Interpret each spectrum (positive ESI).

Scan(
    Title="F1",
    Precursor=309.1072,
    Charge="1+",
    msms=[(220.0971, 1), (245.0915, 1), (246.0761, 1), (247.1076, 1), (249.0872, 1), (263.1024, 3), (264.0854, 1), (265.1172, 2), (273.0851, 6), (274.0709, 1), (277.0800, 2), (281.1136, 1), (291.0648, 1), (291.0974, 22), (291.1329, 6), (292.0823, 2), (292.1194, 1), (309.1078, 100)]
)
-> The ion is C14H17N2O6+. This scan alone may not settle the call. Retention time: 1.2 min.

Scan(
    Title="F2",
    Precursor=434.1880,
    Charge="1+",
    msms=[(169.0961, 15, "C8H13N2O2+"), (201.0681, 9), (235.0552, 3), (252.0824, 2), (257.1955, 4, "C12H25N4O2+"), (266.0980, 3, "C9H20N3O2S2+"), (272.1407, 3, "C12H22N3O2S+"), (289.1675, 3, "C12H25N4O2S+"), (304.1132, 2, "C12H22N3O2S2+"), (306.1289, 5, "C12H24N3O2S2+"), (323.1550, 16, "C12H27N4O2S2+"), (347.1552, 2, "C14H27N4O2S2+ (C3H5NO2 lost)"), (374.1658, 6, "C15H28N5O2S2+ (C2H4O2 lost)"), (375.1494, 3, "C15H27N4O3S2+ (C2H5NO lost)"), (392.1766, 8, "C15H30N5O3S2+ (C2H2O lost)"), (416.1784, 9), (417.1599, 4, "C17H29N4O4S2+ (NH3 lost)"), (434.1876, 100, "C17H32N5O4S2+ precursor")]
)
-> C17H32N5O4S2+; most likely C17H31N5O4S2 as [M+H]+. No structure assigned. This scan alone may not settle the call. Confidence 0.80. Retention time: 0.9 min.

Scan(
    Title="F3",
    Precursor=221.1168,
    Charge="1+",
    msms=[(62.0105, 4), (111.0802, 4, "C7H11O+"), (121.0642, 7, "C8H9O+"), (124.8703, 4), (131.9785, 4), (147.0801, 7, "C10H11O+ (C3H6O2 lost)"), (161.0966, 10), (165.0540, 20, "C9H9O3+ (C4H8 lost)"), (175.0751, 15, "C11H11O2+ (C2H6O lost)"), (175.1125, 8), (179.1057, 26, "C11H15O2+ (C2H2O lost)"), (193.0860, 7), (193.1214, 4, "C12H17O2+ (CO lost)"), (193.1582, 6), (203.0709, 14), (203.1073, 9), (208.1747, 4), (221.1147, 100, "C13H17O3+ precursor")]
)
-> C13H17O3+; most likely C13H16O3 as [M+H]+. No structure assigned. This scan alone may not settle the call. Confidence 0.71. Retention time: 0.2 min.

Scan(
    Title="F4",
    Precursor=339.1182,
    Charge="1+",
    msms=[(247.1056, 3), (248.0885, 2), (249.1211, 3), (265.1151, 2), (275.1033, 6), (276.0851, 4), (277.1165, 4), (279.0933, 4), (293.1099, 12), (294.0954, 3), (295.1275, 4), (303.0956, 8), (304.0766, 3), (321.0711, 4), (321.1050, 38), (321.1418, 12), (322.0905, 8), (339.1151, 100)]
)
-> C15H19N2O7+; most likely C15H18N2O7 as [M+H]+. No structure assigned. Retention time: 1.3 min.

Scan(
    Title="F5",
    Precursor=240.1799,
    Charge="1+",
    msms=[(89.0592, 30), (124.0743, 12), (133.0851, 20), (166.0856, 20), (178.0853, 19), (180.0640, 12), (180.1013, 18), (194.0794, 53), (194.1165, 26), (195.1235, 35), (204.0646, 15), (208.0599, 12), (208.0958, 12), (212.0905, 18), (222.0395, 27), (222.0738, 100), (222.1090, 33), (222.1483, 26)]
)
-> Tentative composition C10H26NO5+. Retention time: 1.3 min.

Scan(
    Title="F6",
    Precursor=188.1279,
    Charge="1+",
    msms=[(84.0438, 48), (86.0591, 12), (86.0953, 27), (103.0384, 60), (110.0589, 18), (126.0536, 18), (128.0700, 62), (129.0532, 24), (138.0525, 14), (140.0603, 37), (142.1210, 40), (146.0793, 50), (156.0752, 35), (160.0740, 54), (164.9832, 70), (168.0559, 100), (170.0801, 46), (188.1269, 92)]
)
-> Tentative composition C9H18NO3+. Retention time: 1.1 min.

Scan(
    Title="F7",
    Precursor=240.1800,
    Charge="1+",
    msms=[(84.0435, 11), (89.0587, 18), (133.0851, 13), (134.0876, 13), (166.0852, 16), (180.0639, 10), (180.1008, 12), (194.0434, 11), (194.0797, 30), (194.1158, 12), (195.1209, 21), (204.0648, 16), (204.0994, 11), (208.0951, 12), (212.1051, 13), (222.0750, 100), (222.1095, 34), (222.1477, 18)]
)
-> Tentative composition C10H26NO5+. Retention time: 1.0 min.

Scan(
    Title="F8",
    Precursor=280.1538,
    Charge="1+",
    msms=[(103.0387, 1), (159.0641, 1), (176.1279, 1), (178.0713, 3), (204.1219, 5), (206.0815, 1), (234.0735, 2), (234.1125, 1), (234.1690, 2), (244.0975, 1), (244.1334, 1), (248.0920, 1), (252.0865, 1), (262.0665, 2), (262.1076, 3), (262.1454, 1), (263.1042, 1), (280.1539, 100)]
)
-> Tentative composition C15H22NO4+. Retention time: 1.1 min.

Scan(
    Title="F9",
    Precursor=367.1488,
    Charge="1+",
    msms=[(144.0799, 16, "C10H10N+"), (156.0796, 9, "C11H10N+"), (188.0695, 18, "C11H10NO2+"), (202.0853, 15, "C12H12NO2+"), (229.0959, 29, "C13H13N2O2+"), (230.0798, 63, "C13H12NO3+"), (247.1063, 37, "C13H15N2O3+"), (258.1107, 13, "C15H16NO3+"), (276.1210, 10, "C15H18NO4+ (C2H5NO3 lost)"), (303.0952, 9, "C15H15N2O5+ (C2H8O2 lost)"), (314.1010, 11, "C17H16NO5+ (2 H2O + NH3 lost)"), (321.1044, 14), (331.1255, 10), (332.1109, 33, "C17H18NO6+ (H2O + NH3 lost)"), (349.0990, 29), (349.1365, 16, "C17H21N2O6+ (H2O lost)"), (350.1194, 20), (367.1474, 100, "C17H23N2O7+ precursor")]
)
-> [M+H]+ of C17H22N2O7; best candidate, uncertain: Tryptophan 2-C-mannoside, NC(Cc1c(C2OC(CO)C(O)C(O)C2O)[nH]c2ccccc12)C(=O)O. Confidence 0.60. Retention time: 1.1 min.
Structure candidates for C17H22N2O7 [M+H]+, most likely first: Tryptophan 2-C-mannoside, NC(Cc1c(C2OC(CO)C(O)C(O)C2O)[nH]c2ccccc12)C(=O)O (0.60); O=C(O)C1Cc2c([nH]c3ccccc23)C(C(O)C(O)C(O)C(O)CO)N1 (0.10); 1-beta-D-Glucopyranosyl-L-tryptophan, NC(Cc1cn(C2OC(CO)C(O)C(O)C2O)c2ccccc12)C(=O)O (0.06); none of these (0.24)

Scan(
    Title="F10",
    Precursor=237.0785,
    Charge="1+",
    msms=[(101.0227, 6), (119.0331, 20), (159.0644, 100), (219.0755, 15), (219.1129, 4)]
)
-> Fragments with one fitting formula: 159.0644 C7H11O4+, 119.0331 C4H7O4+, 101.0227 C4H5O3+. Candidate ion formulas, none certain: C9H17O5S+ 0.49. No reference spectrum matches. Retention time: 1.0 min.

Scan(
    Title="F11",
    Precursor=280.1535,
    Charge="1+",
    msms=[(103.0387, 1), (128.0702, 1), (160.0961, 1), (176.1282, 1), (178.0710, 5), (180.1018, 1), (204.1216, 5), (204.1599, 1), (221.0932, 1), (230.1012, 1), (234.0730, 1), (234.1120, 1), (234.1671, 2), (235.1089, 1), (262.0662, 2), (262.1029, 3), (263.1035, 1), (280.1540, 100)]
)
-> Tentative composition C15H22NO4+. Retention time: 1.1 min.

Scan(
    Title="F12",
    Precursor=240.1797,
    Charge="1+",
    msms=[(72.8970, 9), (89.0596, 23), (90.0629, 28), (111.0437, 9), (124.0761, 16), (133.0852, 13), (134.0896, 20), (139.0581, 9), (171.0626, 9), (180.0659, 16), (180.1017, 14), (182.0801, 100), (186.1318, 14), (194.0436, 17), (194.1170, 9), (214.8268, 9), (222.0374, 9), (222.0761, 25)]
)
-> The ion is C10H26NO5+. This scan alone may not settle the call. Retention time: 0.8 min.

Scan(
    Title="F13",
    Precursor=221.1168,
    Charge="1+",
    msms=[(102.0705, 4), (108.8572, 4), (111.0796, 4, "C7H11O+"), (121.0634, 7, "C8H9O+"), (133.1001, 9, "C10H13+ (C3H4O3 lost)"), (135.9317, 4), (147.0784, 5), (151.0741, 4, "C9H11O2+ (C4H6O lost)"), (161.0582, 7, "C10H9O2+ (C3H8O lost)"), (165.0534, 22, "C9H9O3+ (C4H8 lost)"), (175.0742, 10, "C11H11O2+ (C2H6O lost)"), (175.1098, 11, "C12H15O+ (CH2O2 lost)"), (175.1458, 9), (179.1059, 18, "C11H15O2+ (C2H2O lost)"), (193.1566, 7), (203.0679, 10), (203.1045, 10, "C13H15O2+ (H2O lost)"), (221.1151, 100, "C13H17O3+ precursor")]
)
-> C13H17O3+; most likely C13H16O3 as [M+H]+. No structure assigned. This scan alone may not settle the call. Confidence 0.71. Retention time: 0.1 min.

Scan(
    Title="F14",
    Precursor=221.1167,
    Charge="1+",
    msms=[(89.9030, 4), (118.9820, 4), (121.0633, 4, "C8H9O+"), (121.9462, 4), (147.0798, 7, "C10H11O+ (C3H6O2 lost)"), (161.0950, 5, "C11H13O+ (C2H4O2 lost)"), (165.0534, 22, "C9H9O3+ (C4H8 lost)"), (165.0892, 7, "C10H13O2+ (C3H4O lost)"), (175.1105, 10, "C12H15O+ (CH2O2 lost)"), (179.0695, 7, "C10H11O3+ (C3H6 lost)"), (179.1055, 20, "C11H15O2+ (C2H2O lost)"), (182.1943, 4), (193.0844, 7, "C11H13O3+ (C2H4 lost)"), (193.1210, 7, "C12H17O2+ (CO lost)"), (193.1576, 7), (203.0686, 11), (203.1051, 8, "C13H15O2+ (H2O lost)"), (221.1149, 100, "C13H17O3+ precursor")]
)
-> C13H17O3+; most likely C13H16O3 as [M+H]+. No structure assigned. Confidence 0.72. Retention time: 0.4 min.

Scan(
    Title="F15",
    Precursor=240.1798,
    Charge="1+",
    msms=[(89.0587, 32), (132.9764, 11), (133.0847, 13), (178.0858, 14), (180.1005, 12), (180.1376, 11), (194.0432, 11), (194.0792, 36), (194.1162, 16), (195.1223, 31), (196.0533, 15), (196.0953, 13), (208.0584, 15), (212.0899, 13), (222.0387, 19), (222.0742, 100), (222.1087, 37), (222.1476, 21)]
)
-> The ion is C10H26NO5+. This scan alone may not settle the call. Retention time: 1.3 min.

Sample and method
Source given for the study: environmental samples
MS platform: LTQ Orbitrap Elite
Sample: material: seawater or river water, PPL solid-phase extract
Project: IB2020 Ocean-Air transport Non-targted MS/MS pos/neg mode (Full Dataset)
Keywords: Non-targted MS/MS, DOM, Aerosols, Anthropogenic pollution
